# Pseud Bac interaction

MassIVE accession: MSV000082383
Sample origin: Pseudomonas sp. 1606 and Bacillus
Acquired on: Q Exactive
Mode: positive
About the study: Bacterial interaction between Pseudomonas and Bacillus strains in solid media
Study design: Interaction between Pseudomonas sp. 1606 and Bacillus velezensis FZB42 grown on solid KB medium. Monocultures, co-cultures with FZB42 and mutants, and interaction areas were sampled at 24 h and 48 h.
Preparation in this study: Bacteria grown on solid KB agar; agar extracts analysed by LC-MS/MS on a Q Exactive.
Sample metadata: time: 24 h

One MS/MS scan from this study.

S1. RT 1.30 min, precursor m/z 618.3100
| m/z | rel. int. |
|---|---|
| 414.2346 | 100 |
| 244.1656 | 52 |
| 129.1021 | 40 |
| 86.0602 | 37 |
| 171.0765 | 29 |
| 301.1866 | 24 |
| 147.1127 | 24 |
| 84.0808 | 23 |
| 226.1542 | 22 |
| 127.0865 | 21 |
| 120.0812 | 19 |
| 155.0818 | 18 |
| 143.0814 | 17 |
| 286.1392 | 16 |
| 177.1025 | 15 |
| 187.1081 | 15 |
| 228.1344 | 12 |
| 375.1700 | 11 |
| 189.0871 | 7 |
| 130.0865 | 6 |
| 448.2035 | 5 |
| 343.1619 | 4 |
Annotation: Low-mass fragments fit 171.0765 C7H11N2O3+, 147.1127 C6H15N2O2+, 120.0812 C8H10N+, 86.0602 C4H8NO+, 84.0808 C5H10N+.
